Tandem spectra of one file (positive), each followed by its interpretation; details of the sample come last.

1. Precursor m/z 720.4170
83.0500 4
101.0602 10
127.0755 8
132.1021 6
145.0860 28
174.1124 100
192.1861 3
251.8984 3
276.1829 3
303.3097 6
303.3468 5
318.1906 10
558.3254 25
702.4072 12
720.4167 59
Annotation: C35H62NO14+; most likely C35H61NO14 as [M+H]+. No structure assigned. Confidence 0.89. RT = 4.5 min.
Annotated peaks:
83.0500 = C5H7O+
101.0602 = C5H9O2+
127.0755 = C7H11O2+
132.1021 = C6H14NO2+
145.0860 = C7H13O3+
174.1124 = C8H16NO3+
318.1906 = C15H28NO6+
702.4072 = C35H60NO13+ loss of H2O
720.4167 = C35H62NO14+ precursor

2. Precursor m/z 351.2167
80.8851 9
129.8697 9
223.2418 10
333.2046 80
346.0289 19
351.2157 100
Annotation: The ion is C20H31O5+. RT = 6.7 min

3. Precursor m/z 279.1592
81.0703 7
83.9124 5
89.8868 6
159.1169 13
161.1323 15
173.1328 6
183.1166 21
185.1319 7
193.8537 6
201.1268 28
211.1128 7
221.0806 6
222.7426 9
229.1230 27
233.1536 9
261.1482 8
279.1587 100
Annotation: C16H23O4+; most likely C16H22O4 as [M+H]+. No structure assigned. Confidence 0.84. RT = 6.7 min.
Annotated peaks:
81.0703 = C6H9+
159.1169 = C12H15+
161.1323 = C12H17+
173.1328 = C13H17+
183.1166 = C14H15+ loss of C2H8O4
185.1319 = C14H17+ loss of C2H6O4
201.1268 = C14H17O+ loss of C2H6O3
211.1128 = C15H15O+ loss of CH8O3
221.0806 = C12H13O4+ loss of C4H10
229.1230 = C15H17O2+ loss of CH6O2
233.1536 = C15H21O2+ loss of CH2O2
261.1482 = C16H21O3+ loss of H2O
279.1587 = C16H23O4+ precursor

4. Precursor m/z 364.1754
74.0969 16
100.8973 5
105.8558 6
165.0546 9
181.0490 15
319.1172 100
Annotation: Tentative composition C19H26NO6+. Confidence 0.87. RT = 6.9 min.
Annotated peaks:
74.0969 = C4H12N+
165.0546 = C9H9O3+
181.0490 = C9H9O4+
319.1172 = C17H19O6+ loss of C2H7N

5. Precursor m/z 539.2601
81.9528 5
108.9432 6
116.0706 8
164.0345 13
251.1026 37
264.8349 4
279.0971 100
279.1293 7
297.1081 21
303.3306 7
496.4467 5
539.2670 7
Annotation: Tentative composition C26H39N2O10+. This ion alone may not settle the call. Confidence 0.78. RT = 9.5 min.
Annotated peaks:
116.0706 = C5H10NO2+
164.0345 = C8H6NO3+
251.1026 = C12H15N2O4+
279.0971 = C13H15N2O5+
297.1081 = C13H17N2O6+

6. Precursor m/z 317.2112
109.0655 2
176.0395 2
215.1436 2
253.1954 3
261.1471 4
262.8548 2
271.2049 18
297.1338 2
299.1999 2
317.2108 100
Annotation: C20H29O3+; most likely C20H28O3 as [M+H]+. No structure assigned. Confidence 0.80. RT = 9.8 min.
Annotated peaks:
109.0655 = C7H9O+
215.1436 = C15H19O+
253.1954 = C19H25+ loss of CH2O2 + H2O
271.2049 = C19H27O+ loss of CH2O2
299.1999 = C20H27O2+ loss of H2O
317.2108 = C20H29O3+ precursor

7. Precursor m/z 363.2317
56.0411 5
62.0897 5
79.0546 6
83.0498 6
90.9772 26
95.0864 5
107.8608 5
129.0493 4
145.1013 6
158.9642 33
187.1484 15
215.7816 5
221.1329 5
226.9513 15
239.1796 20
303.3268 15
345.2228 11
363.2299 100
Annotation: The ion is C25H31O2+. This ion alone may not settle the call. RT = 9.8 min

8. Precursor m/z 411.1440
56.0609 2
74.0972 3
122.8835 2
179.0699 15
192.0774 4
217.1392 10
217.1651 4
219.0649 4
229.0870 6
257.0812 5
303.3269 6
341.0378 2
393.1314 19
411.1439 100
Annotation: C23H23O7+; most likely C23H22O7 as [M+H]+. No structure assigned. RT = 9.9 min

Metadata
Instrument: Q Exactive HF
Preparation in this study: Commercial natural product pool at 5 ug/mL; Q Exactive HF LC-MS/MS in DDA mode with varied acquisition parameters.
Material: commercial natural products pool
Dose: 5 ug/mL
Method: DDA, NCE 20
Dataset: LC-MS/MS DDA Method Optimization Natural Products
